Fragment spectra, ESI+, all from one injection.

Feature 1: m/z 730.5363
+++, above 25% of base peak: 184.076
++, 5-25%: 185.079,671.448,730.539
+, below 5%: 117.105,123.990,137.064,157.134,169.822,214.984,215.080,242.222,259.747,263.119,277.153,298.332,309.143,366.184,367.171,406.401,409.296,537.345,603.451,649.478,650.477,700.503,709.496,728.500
C40H77NO8P+; most likely C40H76NO8P as [M+H]+. No structure assigned. Class: Glycerophospholipids. Confidence 0.88. Retention 570 s.
Peaks: 730.539 = precursor; 650.477 = C34H69NO8P+ (C6H8 lost); 409.296 = C24H41O5+; 184.076 = C12H10NO+

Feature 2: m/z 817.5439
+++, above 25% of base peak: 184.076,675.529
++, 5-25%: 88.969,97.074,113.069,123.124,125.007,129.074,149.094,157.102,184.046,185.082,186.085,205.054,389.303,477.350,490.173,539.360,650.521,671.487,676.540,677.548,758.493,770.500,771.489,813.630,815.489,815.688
Mass differences fit C6H10O4 to 671.487. Small ions: 157.102 C12H13+. Retention 547 s.

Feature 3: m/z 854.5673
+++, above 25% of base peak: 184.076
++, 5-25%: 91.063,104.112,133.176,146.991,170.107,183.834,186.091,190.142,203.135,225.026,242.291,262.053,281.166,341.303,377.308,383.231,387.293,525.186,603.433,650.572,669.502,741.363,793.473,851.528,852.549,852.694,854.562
Probably PC 42:10, C50H80NO8P, as [M+H]+. Confidence 0.74. Retention 552 s.
Peaks: 854.562 = precursor; 650.572 = C40H76NO5+; 186.091 = C12H12NO+; 184.076 = C12H10NO+

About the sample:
Species: Mus musculus
Mass spectrometer: maXis
Study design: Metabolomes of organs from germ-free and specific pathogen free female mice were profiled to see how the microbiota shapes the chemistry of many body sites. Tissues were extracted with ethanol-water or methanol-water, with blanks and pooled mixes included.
Method: extraction methanol-water (1:1); C18 positive ESI
Genotype: specific pathogen free
Extract: methanol-water (1:1)
Health: healthy
Sex: female
Title: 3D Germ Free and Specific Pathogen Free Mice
Keywords: mouse
